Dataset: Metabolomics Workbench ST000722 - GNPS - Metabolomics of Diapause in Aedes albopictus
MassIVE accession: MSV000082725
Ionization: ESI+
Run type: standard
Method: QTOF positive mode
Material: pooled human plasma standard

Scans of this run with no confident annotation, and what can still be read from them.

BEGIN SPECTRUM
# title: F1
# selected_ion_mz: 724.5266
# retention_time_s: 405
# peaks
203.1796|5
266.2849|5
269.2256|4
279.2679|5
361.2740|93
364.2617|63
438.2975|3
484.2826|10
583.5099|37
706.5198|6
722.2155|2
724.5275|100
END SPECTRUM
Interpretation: Tentatively the lipid PE O-36:5 (C41H74NO7P, [M+H]+).
Peaks: m/z 203.1796 C15H23+ | m/z 266.2849 C18H36N+ | m/z 269.2256 C20H29+ | m/z 279.2679 C19H35O+ | m/z 361.2740 C23H37O3+ | m/z 484.2826 C25H43NO6P+ | m/z 583.5099 C39H67O3+ | m/z 706.5198 C41H73NO6P+ | m/z 724.5275 C41H75NO7P+ (precursor)

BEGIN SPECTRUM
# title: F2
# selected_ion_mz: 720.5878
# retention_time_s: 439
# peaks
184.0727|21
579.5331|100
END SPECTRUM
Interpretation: Probably PC O-32:0, C40H82NO7P, as [M+H]+. This scan alone may not settle the call.
Peaks: m/z 184.0727 C5H15NO4P+ | m/z 579.5331 C37H71O4+

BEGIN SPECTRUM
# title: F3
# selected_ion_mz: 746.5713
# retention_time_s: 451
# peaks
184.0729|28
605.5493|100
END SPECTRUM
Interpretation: Best ion formula, uncertain: C41H81NO8P+.
Peaks: m/z 184.0729 C5H15NO4P+ | m/z 605.5493 C39H73O4+

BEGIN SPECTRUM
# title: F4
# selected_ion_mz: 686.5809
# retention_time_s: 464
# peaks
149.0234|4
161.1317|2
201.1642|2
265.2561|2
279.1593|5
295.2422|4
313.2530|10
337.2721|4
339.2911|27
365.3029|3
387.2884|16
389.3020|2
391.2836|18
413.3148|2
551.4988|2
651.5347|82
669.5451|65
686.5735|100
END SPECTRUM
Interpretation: Tentative formulas, best first: C42H76N3O4+, score 0.10.

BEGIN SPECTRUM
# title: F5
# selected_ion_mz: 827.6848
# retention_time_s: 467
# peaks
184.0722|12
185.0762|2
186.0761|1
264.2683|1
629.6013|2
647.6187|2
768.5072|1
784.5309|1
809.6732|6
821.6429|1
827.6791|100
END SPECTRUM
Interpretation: Neutral losses: H2O to 809.6732, C6H12O6 to 647.6187.

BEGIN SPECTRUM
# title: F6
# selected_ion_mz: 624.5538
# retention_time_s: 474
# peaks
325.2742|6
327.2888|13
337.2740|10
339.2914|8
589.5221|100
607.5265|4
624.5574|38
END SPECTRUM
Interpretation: The ion is C38H74NO5+.

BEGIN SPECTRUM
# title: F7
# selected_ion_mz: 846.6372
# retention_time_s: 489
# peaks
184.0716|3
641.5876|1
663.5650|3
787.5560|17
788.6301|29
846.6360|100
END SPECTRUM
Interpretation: Probably PC O-40:4, C48H90NO7P, as [M+Na]+. This scan alone may not settle the call.
Peaks: m/z 184.0716 C9H12O4+• | m/z 787.5560 C45H81NaO7P+ | m/z 846.6360 C48H90NNaO7P+ (precursor)

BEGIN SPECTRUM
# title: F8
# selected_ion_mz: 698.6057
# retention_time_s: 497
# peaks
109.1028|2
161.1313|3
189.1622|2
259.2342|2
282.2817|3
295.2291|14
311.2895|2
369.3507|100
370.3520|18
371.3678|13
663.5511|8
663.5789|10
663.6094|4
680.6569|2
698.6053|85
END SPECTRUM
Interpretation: Likely formula C45H76O4 ([M+NH4]+, ion C45H80NO4+). Class: Steroids and steroid derivatives. This scan alone may not settle the call.
Peaks: m/z 295.2291 C21H29N+• | m/z 369.3507 C27H45+ | m/z 371.3678 C27H47+ | m/z 698.6053 C45H80NO4+ (precursor)

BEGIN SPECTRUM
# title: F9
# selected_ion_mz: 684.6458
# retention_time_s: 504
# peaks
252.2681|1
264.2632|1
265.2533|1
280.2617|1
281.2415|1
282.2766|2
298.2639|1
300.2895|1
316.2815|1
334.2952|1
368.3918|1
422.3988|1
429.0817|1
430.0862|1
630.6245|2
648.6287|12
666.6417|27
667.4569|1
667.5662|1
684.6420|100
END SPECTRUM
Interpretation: Tentative formulas, best first: C42H86NO5+, score 0.40.

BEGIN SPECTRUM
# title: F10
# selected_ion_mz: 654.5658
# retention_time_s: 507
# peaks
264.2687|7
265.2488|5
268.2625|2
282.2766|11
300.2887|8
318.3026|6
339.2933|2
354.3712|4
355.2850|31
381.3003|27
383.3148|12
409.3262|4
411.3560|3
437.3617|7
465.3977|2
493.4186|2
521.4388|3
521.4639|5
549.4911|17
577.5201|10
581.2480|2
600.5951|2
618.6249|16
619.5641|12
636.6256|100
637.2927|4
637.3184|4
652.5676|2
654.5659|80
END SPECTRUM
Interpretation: Best ion formula, uncertain: C39H76NO6+. This scan alone may not settle the call.

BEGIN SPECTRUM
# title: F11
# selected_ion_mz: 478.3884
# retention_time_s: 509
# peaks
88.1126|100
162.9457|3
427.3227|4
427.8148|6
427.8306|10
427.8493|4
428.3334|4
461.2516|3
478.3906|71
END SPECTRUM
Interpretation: Tentative formulas, best first: C29H52NO4+, score 0.25. Low-mass fragments fit 88.1126 C5H14N+.

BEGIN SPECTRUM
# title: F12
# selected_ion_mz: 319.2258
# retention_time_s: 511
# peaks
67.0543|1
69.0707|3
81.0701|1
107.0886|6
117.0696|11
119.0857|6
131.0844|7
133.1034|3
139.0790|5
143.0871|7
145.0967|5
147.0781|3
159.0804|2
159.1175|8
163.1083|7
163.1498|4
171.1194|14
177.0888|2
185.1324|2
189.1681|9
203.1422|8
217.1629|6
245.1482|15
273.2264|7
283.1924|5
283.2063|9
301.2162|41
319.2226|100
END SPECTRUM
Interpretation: Neutral losses: H2O to 301.2162. Low-mass fragments fit 131.0844 C10H11+, 119.0857 C9H11+, 117.0696 C9H9+, 69.0707 C5H9+.

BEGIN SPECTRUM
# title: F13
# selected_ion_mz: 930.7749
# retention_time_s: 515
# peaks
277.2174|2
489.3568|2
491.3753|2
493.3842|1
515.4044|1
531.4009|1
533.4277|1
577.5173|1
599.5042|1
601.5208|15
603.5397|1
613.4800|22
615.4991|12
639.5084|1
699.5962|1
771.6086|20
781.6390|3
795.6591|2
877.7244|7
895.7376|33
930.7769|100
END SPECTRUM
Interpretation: Likely formula C57H100O8 ([M+NH4]+, ion C57H104NO8+). Class: Glycerolipids.
Peaks: m/z 489.3568 C30H49O5+ | m/z 601.5208 C39H69O4+ | m/z 613.4800 C39H65O5+ | m/z 615.4991 C39H67O5+ | m/z 771.6086 C48H83O7+ | m/z 877.7244 C57H97O6+ | m/z 895.7376 C57H99O7+ | m/z 930.7769 C57H104NO8+ (precursor)

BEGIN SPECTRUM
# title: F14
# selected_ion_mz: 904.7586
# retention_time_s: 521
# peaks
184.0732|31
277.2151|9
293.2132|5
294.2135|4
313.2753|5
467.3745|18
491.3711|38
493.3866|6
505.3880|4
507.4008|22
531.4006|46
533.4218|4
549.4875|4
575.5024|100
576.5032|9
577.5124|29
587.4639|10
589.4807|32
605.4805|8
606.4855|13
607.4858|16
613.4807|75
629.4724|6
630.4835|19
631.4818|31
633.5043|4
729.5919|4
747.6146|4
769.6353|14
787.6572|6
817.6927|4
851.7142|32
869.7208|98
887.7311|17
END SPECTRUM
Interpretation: Neutral losses: NH3 to 887.7311, H2O + NH3 to 869.7208.

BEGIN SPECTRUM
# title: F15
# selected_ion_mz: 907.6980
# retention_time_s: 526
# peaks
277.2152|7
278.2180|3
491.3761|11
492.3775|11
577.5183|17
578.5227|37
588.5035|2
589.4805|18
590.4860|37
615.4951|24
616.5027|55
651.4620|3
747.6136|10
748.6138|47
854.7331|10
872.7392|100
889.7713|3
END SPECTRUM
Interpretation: The ion is C55H96NaO8+. Class: Glycerolipids. Another ion of the same compound would help confirm this.
Peaks: m/z 277.2152 C18H29O2+

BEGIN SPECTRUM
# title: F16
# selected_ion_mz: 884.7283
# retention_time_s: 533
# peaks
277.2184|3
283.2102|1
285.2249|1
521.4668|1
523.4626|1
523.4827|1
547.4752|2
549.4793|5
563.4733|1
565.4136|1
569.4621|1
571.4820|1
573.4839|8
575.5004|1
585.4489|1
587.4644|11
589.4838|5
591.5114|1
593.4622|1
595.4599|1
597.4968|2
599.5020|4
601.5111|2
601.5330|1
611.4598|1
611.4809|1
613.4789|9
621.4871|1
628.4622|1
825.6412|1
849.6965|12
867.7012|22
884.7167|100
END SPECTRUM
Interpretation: Likely formula C55H94O7 ([M+NH4]+, ion C55H98NO7+).
Peaks: m/z 547.4752 C38H61NO+• | m/z 573.4839 C37H65O4+ | m/z 575.5004 C37H67O4+ | m/z 585.4489 C37H61O5+ | m/z 587.4644 C37H63O5+ | m/z 589.4838 C37H65O5+ | m/z 599.5020 C39H67O4+ | m/z 613.4789 C39H65O5+ | m/z 849.6965 C55H93O6+ | m/z 867.7012 C55H95O7+
